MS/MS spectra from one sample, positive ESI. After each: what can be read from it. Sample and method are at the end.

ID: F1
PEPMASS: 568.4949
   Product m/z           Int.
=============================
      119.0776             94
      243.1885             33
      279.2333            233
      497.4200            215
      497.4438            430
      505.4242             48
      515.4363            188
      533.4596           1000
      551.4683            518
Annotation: Losses from the precursor: NH3 to 551.4683, H2O + NH3 to 533.4596. Formula candidates: C34H66NO5+ (score 0.62, explains 87%). Top candidate: [M+NH4]+ of C34H62O5. Under C34H66NO5+: main product ions: 551.4683 C34H63O5+, 533.4596 C34H61O4+, 505.4242 C32H57O4+, 497.4200 C30H57O5+, 279.2333 C18H31O2+. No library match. Retention 3.4 min.

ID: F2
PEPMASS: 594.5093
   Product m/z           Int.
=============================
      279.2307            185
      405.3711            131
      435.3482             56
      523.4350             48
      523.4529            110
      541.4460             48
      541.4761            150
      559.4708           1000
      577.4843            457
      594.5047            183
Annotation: Ion C36H68NO5+, likely [M+NH4]+ of C36H64O5; structure open. (p = 0.83). Retention 3.4 min.
Fragment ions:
- 279.2307 C18H31O2+
- 405.3711 C27H49O2+
- 435.3482 C27H47O4+
- 523.4350 C32H59O5+
- 523.4529 C36H59O2+
- 559.4708 C36H63O4+
- 577.4843 C36H65O5+
- 594.5047 C36H68NO5+ precursor

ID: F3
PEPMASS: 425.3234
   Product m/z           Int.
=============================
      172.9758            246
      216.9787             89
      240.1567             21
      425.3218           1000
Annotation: Ion formula C23H46NaO5+; adduct and structure open. This ion alone may not settle the call. Retention 3.5 min.

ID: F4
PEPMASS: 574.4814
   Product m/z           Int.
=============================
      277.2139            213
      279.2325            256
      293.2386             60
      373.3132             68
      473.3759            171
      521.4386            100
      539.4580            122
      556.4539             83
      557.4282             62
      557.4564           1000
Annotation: Ion formula C36H64NO4+; adduct and structure open. This scan alone may not settle the call. (p = 0.97). Retention 3.5 min.
Fragment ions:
- 279.2325 C18H31O2+
- 373.3132 C25H41O2+
- 521.4386 C36H57O2+
- 557.4564 C36H61O4+

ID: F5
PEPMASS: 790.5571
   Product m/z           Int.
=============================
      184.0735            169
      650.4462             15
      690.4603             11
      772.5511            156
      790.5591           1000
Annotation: Tentative composition C42H81NO10P+. Class: Glycerophospholipids. (p = 0.90). Retention 3.5 min.
Fragment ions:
- 184.0735 C5H15NO4P+
- 772.5511 C42H79NO9P+
- 790.5591 C42H81NO10P+ precursor

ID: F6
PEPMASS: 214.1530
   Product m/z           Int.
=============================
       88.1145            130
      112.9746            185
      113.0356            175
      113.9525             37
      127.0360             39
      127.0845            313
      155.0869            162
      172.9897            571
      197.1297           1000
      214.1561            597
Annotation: Tentative composition C10H20N3O2+. This spectrum alone may not be enough to confirm it. Retention 3.5 min.

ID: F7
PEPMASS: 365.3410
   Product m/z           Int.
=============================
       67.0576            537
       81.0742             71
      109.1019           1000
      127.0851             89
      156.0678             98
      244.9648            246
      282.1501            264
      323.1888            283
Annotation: Tentative composition C24H45O2+. Retention 3.6 min.

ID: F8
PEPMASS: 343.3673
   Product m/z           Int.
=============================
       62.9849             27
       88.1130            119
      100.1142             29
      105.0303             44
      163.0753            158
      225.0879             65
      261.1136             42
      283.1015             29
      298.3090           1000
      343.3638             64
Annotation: Losses from the precursor: C2H7N to 298.3090. Low-mass fragments fit 88.1130 C5H14N+. Formula candidates: C21H47N2O+ (score 0.40, explains 46%). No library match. Retention 3.6 min.

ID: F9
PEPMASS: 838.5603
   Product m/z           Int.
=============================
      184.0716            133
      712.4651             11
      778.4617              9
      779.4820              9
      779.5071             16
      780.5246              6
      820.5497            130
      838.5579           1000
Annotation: Ion formula C46H81NO10P+; adduct and structure open. Class: Glycerophospholipids. (p = 0.98). Retention 3.6 min.
Fragment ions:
- 779.4820 C43H72O10P+
- 779.5071 C43H74NO9P+•
- 820.5497 C46H79NO9P+
- 838.5579 C46H81NO10P+ precursor

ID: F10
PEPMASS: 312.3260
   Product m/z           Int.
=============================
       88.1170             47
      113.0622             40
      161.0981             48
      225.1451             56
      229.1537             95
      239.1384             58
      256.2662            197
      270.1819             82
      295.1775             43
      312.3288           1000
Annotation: Tentative composition C20H42NO+. Retention 3.7 min.

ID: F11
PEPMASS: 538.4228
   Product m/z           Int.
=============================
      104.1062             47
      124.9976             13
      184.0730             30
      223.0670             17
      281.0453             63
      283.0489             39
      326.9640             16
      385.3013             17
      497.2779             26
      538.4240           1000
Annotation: Tentative composition C28H61NO6P+. Retention 3.7 min.

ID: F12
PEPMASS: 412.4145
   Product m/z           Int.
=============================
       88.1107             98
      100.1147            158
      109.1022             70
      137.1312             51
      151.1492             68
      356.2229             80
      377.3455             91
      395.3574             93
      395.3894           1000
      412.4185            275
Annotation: Ion C26H54NO2+, likely [M+NH4]+ of C26H50O2; structure open. This scan alone may not settle the call. (p = 0.75). Retention 3.7 min.
Fragment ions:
- 109.1022 C8H13+
- 151.1492 C11H19+
- 395.3894 C26H51O2+
- 412.4185 C26H54NO2+ precursor

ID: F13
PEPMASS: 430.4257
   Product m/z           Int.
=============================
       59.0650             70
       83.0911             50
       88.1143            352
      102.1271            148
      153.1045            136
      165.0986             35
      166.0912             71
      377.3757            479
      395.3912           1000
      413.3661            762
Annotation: Tentative composition C26H56NO3+. (p = 0.50). Retention 3.7 min.
Fragment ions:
- 102.1271 C6H16N+
- 377.3757 C26H49O+
- 395.3912 C26H51O2+

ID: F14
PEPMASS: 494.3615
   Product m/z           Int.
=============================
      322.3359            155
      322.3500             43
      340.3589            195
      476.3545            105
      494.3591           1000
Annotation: Tentative composition C25H53NO6P+. This scan alone may not settle the call. Retention 3.8 min.

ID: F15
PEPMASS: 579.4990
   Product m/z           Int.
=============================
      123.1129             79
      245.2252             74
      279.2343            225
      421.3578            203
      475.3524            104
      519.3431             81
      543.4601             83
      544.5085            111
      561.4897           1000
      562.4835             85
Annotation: Losses from the precursor: H2O to 561.4897. Formula candidates: C35H68N2O2P+ (score 0.10, explains 56%). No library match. Retention 3.8 min.

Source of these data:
Method: positive ion mode
Run type: pooled QC
Title: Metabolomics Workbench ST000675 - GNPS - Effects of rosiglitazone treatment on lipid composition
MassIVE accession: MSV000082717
